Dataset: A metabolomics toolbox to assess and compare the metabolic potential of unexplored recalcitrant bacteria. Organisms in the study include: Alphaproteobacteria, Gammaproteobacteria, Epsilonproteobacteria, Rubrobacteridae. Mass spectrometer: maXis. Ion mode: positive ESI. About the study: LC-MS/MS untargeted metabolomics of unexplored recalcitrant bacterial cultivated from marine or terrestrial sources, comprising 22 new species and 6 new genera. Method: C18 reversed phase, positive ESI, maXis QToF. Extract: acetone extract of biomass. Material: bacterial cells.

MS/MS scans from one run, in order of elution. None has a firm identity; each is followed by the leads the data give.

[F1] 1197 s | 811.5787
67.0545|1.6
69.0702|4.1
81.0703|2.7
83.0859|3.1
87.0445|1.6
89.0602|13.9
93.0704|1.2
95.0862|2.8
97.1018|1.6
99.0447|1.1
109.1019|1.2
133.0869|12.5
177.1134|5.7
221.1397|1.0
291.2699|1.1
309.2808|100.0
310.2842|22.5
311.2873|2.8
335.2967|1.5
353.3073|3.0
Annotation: [M+H]+ of C42H82O14; a weak lead is CCCCCCCCC=CCCCCCCCC(=O)OCCOCCOCCOCCOCCOCCOCCOCCOCCOCCOCCOCCO or something close to it.
Annotated peaks: 69.0702: C5H9+; 89.0602: C4H9O2+; 133.0869: C6H13O3+; 177.1134: C8H17O4+; 309.2808: C20H37O2+
Possible structures for C42H82O14 [M+H]+ (probability): 0.62 CCCCCCCCC=CCCCCCCCC(=O)OCCOCCOCCOCCOCCOCCOCCOCCOCCOCCOCCOCCO; 0.04 CCCCCCCCC=CCCCCCCCC(=O)C(O)COCCOCCOCCOCCOCCOCCOCCOCCOCCOCCOCCO; 0.34 something else

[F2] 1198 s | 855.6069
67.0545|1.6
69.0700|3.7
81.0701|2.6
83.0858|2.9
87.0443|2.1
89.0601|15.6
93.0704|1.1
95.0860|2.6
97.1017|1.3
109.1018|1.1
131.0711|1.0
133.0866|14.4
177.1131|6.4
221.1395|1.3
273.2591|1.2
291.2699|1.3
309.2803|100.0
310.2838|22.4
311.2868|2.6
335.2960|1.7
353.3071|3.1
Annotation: Tentative composition C44H87O15+.
Annotated peaks: 89.0601: C4H9O2+; 133.0866: C6H13O3+; 177.1131: C8H17O4+; 309.2803: C20H37O2+
Possible structures for C44H86O15 [M+H]+ (probability): 0.19 CCCCCCCCC=CCCCCCCCC(=O)OCCOCCOCCOCCOCCOCCOCCOCCOCCOCCOCCOCCOCCO (in silico); 0.81 something else

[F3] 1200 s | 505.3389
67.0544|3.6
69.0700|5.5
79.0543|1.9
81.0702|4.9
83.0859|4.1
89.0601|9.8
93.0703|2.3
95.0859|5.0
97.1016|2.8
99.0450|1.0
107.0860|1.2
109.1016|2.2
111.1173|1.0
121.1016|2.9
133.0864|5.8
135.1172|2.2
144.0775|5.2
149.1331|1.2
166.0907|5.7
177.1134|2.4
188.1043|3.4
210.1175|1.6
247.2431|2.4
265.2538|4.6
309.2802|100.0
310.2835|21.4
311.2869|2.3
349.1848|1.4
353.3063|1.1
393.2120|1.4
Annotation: Low-mass fragments fit 133.0864 C6H13O3+, 95.0859 C7H11+, 89.0601 C4H9O2+, 69.0700 C5H9+. No confident formula. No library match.

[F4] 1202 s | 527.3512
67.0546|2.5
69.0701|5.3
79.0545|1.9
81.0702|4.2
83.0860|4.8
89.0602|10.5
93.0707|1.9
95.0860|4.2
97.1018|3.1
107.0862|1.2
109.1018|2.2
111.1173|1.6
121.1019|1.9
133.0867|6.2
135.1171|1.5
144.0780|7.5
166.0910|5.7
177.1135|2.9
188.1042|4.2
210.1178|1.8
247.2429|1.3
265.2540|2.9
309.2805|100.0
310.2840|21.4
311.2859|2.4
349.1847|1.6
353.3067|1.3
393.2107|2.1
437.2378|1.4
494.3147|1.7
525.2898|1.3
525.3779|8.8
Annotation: Low-mass fragments fit 133.0867 C6H13O3+, 89.0602 C4H9O2+, 69.0701 C5H9+. No confident formula. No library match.

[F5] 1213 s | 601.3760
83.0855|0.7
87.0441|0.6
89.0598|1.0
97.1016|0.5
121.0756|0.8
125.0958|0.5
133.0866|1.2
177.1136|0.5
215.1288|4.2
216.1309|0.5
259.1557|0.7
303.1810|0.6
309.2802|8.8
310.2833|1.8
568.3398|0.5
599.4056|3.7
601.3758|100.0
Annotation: Low-mass fragments fit 133.0866 C6H13O3+, 97.1016 C7H13+, 89.0598 C4H9O2+, 87.0441 C4H7O2+, 83.0855 C6H11+. No confident formula. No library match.

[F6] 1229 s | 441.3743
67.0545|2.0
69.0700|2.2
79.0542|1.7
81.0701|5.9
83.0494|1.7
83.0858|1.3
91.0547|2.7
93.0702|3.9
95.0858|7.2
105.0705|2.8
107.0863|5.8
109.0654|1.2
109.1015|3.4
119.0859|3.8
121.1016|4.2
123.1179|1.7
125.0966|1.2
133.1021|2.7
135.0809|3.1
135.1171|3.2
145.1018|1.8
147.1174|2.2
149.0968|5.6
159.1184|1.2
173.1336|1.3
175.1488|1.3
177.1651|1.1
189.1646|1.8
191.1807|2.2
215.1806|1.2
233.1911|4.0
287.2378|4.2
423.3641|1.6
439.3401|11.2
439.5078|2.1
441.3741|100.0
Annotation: C30H49O2+; most likely C30H48O2 as [M+H]+. No structure assigned. Likely class: Prenol lipids.
Annotated peaks: 67.0545: C5H7+; 69.0700: C5H9+; 79.0542: C6H7+; 81.0701: C6H9+; 83.0494: C5H7O+; 83.0858: C6H11+; 91.0547: C7H7+; 93.0702: C7H9+; 95.0858: C7H11+; 105.0705: C8H9+; 107.0863: C8H11+; 109.0654: C7H9O+; 109.1015: C8H13+; 119.0859: C9H11+; 121.1016: C9H13+; 123.1179: C9H15+; 125.0966: C8H13O+; 133.1021: C10H13+; 135.0809: C9H11O+; 135.1171: C10H15+; 145.1018: C11H13+; 147.1174: C11H15+; 149.0968: C10H13O+; 173.1336: C13H17+; 175.1488: C13H19+; 177.1651: C13H21+; 189.1646: C14H21+; 191.1807: C14H23+; 215.1806: C16H23+; 233.1911: C16H25O+; 287.2378: C20H31O+; 423.3641: C30H47O+; 441.3741: C30H49O2+ (precursor)
Possible structures for C30H48O2 [M+H]+ (probability): 0.08 allobetulone, CC1(C)CCC23CCC4(C)C(CCC5C6(C)CCC(=O)C(C)(C)C6CCC54C)C2C1OC3; 0.06 Canophyllal, CC1C(=O)CCC2C1(C)CCC1C2(C)CCC2(C)C3CC(C)(C)CCC3(C=O)CCC12C; 0.86 something else

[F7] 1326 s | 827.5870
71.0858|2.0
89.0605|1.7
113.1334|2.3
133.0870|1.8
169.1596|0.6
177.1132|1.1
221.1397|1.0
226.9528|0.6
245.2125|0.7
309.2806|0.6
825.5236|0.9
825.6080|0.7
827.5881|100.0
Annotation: Low-mass fragments fit 169.1596 C11H21O+, 133.0870 C6H13O3+, 113.1334 C8H17+, 89.0605 C4H9O2+, 71.0858 C5H11+. Possible markers: 133.0870 (polyethylene glycol unit), 89.0605 (polyethylene glycol unit). No confident formula. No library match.

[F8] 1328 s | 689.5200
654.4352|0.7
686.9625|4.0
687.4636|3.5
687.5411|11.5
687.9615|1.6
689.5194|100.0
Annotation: Reads as inorganic or metal-containing ion.

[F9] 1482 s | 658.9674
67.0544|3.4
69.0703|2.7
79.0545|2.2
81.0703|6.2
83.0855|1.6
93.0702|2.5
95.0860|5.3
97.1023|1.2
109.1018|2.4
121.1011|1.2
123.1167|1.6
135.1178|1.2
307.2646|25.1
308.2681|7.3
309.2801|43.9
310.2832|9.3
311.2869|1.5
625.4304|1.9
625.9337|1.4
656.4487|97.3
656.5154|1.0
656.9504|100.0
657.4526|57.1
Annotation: Low-mass fragments fit 95.0860 C7H11+, 81.0703 C6H9+. No confident formula. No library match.

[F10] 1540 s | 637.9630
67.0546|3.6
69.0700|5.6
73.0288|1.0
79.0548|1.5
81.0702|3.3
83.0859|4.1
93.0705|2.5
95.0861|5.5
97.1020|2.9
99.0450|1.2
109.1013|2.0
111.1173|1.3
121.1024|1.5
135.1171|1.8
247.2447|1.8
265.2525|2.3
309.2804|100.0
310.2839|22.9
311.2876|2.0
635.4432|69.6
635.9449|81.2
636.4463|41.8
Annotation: Low-mass fragments fit 95.0861 C7H11+, 69.0700 C5H9+. No confident formula. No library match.

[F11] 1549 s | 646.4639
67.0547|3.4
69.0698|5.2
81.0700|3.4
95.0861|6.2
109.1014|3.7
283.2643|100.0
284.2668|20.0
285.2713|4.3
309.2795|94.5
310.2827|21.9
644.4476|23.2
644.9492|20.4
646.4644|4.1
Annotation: Low-mass fragments fit 95.0861 C7H11+, 69.0698 C5H9+. Ranked ion formulas (unconfirmed): C45H60NO2+ 0.44. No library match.
